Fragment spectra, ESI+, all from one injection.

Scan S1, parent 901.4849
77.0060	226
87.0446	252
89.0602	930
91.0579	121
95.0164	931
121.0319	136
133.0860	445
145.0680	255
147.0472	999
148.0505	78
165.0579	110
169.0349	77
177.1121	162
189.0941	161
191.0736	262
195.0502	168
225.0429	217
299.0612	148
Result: Small ions: 89.0602 C4H9O2+, 87.0446 C4H7O2+. RT 5.7 min.

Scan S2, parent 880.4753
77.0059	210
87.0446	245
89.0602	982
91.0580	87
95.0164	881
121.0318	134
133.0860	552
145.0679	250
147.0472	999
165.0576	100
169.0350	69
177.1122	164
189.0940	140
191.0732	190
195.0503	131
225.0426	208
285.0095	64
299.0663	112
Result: Small ions: 89.0602 C4H9O2+, 87.0446 C4H7O2+. RT 5.7 min.

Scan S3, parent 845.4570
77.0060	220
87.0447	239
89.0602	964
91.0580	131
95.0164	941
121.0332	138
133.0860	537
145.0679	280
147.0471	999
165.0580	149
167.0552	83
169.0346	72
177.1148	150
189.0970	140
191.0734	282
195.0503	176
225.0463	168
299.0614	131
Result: Small ions: 89.0602 C4H9O2+, 87.0447 C4H7O2+. RT 5.8 min.

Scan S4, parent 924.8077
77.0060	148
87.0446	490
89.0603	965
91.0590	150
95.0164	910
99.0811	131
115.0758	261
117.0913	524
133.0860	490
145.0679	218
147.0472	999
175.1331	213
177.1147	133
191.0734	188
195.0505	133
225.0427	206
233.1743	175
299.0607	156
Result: Small ions: 115.0758 C6H11O2+, 99.0811 C6H11O+, 89.0603 C4H9O2+, 87.0446 C4H7O2+. RT 6.0 min.

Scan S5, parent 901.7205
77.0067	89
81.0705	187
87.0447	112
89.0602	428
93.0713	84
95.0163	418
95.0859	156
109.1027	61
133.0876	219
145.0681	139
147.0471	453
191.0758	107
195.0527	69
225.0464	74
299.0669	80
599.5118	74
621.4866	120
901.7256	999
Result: Ion formula C57H98NaO6+; adduct and structure open. Another ion of the same compound would help confirm this. RT 6.1 min.

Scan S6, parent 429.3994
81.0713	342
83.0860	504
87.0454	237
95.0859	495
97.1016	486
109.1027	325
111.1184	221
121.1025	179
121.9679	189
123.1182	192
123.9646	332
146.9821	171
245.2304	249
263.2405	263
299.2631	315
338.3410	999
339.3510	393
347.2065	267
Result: Small ions: 97.1016 C7H13+, 95.0859 C7H11+, 83.0860 C6H11+. RT 6.1 min.

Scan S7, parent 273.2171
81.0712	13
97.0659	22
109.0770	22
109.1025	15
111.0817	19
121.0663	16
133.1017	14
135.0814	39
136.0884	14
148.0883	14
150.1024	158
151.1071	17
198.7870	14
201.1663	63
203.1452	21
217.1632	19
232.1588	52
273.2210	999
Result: Small ions: 97.0659 C6H9O+. RT 6.2 min.

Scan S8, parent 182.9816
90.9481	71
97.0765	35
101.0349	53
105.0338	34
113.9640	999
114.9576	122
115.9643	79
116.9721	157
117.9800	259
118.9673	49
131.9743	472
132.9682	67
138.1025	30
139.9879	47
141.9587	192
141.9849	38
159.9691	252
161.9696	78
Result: Likely inorganic or metal-containing ion. Confidence 0.80. RT 6.2 min.

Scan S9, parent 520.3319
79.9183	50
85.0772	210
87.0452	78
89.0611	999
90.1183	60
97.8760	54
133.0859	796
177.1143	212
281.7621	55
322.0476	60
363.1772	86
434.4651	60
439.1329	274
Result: Small ions: 87.0452 C4H7O2+, 85.0772 C4H9N2+. RT 6.3 min.

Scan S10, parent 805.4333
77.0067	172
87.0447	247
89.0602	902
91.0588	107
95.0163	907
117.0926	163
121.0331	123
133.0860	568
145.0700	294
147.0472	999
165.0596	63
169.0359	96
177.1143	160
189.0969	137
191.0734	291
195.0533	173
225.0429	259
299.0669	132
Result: Small ions: 89.0602 C4H9O2+, 87.0447 C4H7O2+. RT 6.3 min.

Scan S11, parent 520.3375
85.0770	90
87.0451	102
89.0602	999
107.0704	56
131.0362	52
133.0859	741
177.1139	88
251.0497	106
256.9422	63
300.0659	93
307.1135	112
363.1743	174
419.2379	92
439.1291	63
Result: Small ions: 107.0704 C4H11O3+, 89.0602 C4H9O2+, 87.0451 C4H7O2+, 85.0770 C4H9N2+. RT 6.4 min.

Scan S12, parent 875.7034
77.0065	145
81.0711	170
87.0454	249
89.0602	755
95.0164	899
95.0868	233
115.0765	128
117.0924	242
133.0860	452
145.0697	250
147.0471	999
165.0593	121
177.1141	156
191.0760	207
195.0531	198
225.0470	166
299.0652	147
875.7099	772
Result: Small ions: 115.0765 C6H11O2+, 89.0602 C4H9O2+. RT 6.5 min.

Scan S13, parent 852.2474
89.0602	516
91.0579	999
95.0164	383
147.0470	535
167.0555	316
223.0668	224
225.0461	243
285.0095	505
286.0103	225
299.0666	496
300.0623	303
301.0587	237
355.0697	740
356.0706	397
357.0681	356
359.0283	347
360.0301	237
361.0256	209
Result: Likely siloxane background ion. Confidence 0.95. RT 6.8 min.

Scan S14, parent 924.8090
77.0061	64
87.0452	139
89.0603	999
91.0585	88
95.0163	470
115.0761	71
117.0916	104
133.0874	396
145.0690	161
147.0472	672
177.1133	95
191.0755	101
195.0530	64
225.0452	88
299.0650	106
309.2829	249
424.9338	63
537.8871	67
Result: Small ions: 117.0916 C6H13O2+, 115.0761 C6H11O2+, 89.0603 C4H9O2+, 87.0452 C4H7O2+. RT 7.0 min.

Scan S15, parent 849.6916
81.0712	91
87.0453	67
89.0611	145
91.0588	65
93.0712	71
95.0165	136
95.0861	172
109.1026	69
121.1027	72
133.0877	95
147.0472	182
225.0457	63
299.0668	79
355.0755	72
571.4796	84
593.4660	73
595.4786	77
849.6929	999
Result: Ion formula C53H94NaO6+; adduct and structure open. Another ion of the same compound would help confirm this. RT 7.2 min.

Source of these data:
Listed for the study as a whole: Homo sapiens, environmental samples
Acquired on: Orbitrap (Q-Exactive)
Preparation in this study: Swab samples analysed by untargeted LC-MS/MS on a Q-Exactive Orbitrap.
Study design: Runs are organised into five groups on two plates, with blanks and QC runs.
Material: swab
